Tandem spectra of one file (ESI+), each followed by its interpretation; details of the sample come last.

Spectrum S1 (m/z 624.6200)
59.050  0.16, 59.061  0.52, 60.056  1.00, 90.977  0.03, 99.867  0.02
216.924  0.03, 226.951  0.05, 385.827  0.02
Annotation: Fragments with one fitting formula: 59.061 C2H7N2+, 59.050 C3H7O+. Elutes at 7.2 min.

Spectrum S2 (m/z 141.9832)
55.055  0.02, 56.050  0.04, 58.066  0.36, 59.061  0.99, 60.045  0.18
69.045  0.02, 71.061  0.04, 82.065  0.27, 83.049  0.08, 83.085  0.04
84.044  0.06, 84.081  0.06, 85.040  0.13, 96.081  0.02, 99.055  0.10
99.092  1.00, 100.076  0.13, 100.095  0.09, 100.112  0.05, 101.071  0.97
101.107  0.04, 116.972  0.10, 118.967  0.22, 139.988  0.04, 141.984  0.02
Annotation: Not annotated. Elutes at 7.7 min.

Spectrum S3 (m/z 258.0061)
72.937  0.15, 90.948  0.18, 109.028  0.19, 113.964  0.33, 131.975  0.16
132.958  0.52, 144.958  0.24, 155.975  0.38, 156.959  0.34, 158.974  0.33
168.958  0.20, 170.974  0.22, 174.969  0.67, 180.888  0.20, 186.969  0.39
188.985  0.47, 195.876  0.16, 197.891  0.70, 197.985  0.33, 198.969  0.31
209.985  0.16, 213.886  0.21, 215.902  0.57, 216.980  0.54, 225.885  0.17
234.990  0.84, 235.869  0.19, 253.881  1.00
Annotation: Reads as inorganic or metal-containing ion. Estimated probability 0.80. Elutes at 8.4 min.

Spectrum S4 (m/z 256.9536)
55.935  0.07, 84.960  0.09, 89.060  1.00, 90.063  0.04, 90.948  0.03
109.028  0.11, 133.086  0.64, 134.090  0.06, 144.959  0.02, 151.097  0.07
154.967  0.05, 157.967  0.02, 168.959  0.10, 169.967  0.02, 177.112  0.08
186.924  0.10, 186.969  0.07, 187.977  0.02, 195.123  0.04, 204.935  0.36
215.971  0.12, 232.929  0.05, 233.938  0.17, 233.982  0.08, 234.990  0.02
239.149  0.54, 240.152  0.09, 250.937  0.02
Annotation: No confident match or formula. Elutes at 8.6 min.

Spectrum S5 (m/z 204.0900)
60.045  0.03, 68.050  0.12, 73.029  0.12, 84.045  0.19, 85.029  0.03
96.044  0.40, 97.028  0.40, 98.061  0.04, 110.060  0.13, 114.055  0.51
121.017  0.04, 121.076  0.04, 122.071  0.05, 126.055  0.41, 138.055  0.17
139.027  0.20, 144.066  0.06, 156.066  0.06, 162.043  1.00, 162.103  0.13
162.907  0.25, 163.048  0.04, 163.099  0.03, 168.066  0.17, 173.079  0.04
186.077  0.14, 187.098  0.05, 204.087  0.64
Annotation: Losses from the precursor: C3H6 to 162.043. Fragments with one fitting formula: 138.055 C7H8NO2+, 110.060 C6H8NO+, 96.044 C5H6NO+, 84.045 C4H6NO+, 68.050 C4H6N+. Often a marker: 84.045 (glutamate or glutamine fragment); isomers are possible. Elutes at 6.1 min.

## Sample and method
Source given for the study: environmental samples
Mass spectrometer: Q Exactive
Preparation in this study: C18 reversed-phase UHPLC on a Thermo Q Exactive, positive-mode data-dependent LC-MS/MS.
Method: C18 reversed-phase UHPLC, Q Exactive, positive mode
Data set: EMP 500 Metabolomics
